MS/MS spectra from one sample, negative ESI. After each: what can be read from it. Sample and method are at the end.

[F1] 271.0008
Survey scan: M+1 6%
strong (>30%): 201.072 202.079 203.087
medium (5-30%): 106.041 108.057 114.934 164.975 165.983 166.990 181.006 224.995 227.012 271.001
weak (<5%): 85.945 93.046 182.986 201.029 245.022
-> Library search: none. No formula scored well. Neutral losses: CO2 to 227.012, CH2O2 to 224.995. RT 4.9 min. CE 40.

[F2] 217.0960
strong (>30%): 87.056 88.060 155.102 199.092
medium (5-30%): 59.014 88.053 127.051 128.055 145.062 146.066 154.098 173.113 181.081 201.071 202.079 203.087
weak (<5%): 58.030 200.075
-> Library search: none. No formula scored well. The spectrum may be mixed. RT 4.7 min. CE 40.

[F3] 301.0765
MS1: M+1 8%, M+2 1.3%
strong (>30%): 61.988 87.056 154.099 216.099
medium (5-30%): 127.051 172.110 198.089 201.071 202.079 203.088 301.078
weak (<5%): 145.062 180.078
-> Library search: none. No formula scored well. RT 4.7 min. CE 40.

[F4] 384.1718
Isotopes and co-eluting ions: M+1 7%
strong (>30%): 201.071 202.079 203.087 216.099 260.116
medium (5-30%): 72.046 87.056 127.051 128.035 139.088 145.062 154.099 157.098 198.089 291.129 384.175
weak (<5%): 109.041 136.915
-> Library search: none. No formula scored well. RT 4.8 min. CE 40.

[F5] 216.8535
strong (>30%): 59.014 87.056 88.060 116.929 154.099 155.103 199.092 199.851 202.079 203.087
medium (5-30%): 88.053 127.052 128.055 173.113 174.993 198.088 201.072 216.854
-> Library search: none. No formula scored well. The spectrum may be mixed. RT 4.8 min. CE 40.

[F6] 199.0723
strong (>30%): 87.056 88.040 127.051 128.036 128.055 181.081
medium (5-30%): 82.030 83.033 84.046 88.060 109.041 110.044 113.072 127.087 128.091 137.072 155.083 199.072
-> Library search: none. No formula scored well. The spectrum may be mixed. RT 4.7 min. CE 40.

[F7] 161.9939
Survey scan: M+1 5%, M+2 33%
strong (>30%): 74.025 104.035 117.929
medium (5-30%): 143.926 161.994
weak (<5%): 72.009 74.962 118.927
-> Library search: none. No formula scored well. RT 4.7 min. CE 40.

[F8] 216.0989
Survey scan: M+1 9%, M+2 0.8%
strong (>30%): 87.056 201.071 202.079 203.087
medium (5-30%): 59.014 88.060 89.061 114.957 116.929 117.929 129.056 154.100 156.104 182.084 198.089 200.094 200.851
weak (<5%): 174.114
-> Best ion formula, uncertain: C8H14N3O4-. Some main peaks are unassigned, so the spectrum may be mixed. RT 4.7 min. CE 50.

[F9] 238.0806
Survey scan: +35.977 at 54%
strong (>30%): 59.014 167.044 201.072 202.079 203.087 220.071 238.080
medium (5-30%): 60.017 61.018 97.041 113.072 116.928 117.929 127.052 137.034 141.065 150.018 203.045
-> The ion is C8H13N3NaO4-. Another ion of the same compound would help confirm this. RT 4.7 min. CE 40.

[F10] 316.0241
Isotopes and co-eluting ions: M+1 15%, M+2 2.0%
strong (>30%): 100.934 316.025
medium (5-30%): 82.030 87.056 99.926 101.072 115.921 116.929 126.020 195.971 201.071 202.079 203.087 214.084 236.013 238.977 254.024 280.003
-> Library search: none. No formula scored well. Neutral losses: 2 H2O to 280.003. RT 4.7 min. CE 40.

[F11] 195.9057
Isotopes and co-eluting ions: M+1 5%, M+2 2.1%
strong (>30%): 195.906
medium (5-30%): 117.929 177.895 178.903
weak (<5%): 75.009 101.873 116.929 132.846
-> Likely inorganic or metal-containing ion. Estimated probability 0.80. RT 4.7 min. CE 40.

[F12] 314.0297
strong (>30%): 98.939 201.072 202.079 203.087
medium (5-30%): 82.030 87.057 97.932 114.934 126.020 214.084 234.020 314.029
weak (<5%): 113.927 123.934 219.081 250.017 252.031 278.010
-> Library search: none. No formula scored well. RT 4.8 min. CE 40.

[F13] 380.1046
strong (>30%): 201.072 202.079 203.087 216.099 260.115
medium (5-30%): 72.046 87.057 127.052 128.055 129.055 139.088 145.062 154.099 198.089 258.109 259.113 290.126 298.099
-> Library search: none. No formula scored well. RT 4.8 min. CE 40.

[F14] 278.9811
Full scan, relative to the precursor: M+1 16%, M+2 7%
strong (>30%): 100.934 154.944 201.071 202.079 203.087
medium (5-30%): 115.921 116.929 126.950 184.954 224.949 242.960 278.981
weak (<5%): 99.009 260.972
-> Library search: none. No formula scored well. Neutral losses: 2 H2O to 242.960, 3 H2O to 224.949, C6H10O5 to 116.929. RT 4.7 min. CE 40.

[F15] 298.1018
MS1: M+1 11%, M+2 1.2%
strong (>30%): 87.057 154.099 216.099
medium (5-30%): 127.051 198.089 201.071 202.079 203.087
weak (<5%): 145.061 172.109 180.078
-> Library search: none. No formula scored well. RT 4.7 min. CE 40.

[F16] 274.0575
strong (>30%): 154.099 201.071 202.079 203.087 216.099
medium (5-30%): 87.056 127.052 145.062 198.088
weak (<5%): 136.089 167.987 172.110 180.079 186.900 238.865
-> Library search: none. No formula scored well. RT 4.8 min. CE 40.

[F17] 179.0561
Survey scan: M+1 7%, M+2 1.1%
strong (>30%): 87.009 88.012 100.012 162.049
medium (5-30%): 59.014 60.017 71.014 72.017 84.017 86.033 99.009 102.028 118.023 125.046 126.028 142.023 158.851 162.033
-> Likely formula C6H12O6 ([M-H]-, ion C6H11O6-). Some main peaks are unassigned, so the spectrum may be mixed. RT 4.7 min. CE 40.

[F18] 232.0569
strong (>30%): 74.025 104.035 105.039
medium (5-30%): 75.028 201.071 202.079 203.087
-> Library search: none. No formula scored well. The spectrum may be mixed. RT 4.7 min. CE 40.

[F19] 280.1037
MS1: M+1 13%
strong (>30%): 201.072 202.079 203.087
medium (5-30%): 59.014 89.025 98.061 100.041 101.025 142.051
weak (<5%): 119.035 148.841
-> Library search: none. No formula scored well. Neutral losses: C6H12O6 to 100.041. RT 4.8 min. CE 40.

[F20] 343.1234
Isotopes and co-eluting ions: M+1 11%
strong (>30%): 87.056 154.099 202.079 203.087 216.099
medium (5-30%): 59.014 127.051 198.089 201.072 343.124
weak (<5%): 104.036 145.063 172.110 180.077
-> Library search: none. No formula scored well. RT 4.7 min. CE 40.

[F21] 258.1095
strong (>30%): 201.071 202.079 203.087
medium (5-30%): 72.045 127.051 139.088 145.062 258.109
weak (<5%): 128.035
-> The ion is C10H16N3O5-. Another ion of the same compound would help confirm this. Some main peaks are unassigned, so the spectrum may be mixed. RT 4.8 min. CE 40.

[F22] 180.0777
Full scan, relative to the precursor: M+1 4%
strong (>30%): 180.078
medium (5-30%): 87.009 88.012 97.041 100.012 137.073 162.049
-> The ion is C8H10N3O2-. Another ion of the same compound would help confirm this. RT 4.7 min. CE 40.

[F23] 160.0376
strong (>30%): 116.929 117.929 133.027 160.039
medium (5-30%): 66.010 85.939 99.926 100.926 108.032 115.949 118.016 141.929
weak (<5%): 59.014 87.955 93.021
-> Best ion formula, uncertain: C5H2N7-. Some main peaks are unassigned, so the spectrum may be mixed. The spectrum may be mixed. RT 4.8 min. CE 40.

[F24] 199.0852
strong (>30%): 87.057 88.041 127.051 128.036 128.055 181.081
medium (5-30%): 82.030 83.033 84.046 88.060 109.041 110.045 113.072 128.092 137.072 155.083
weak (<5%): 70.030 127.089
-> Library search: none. No formula scored well. The spectrum may be mixed. RT 4.8 min. CE 40.

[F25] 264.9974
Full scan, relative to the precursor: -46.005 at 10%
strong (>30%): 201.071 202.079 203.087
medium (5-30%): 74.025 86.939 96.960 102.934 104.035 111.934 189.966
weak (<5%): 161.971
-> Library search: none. No formula scored well. Neutral losses: C2H5NO2 to 189.966. RT 4.7 min. CE 40.

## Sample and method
Mass spectrometer: Thermo Orbitrap Exploris 120
Preparation in this study: Cells extracted with cold 80% methanol, sonicated, dried under nitrogen and reconstituted. HILIC ( Atlantis Premier BEH Z-HILIC) on Orbitrap Exploris 120, negative ESI, m/z 70-1050, MS2 HCD.
Run type: pooled QC
Run details: chromatography: HILIC; Atlantis Premier BEH Z-HILIC Column (2.1 × 100 mm, 1.7 μm); material: Colon
Title: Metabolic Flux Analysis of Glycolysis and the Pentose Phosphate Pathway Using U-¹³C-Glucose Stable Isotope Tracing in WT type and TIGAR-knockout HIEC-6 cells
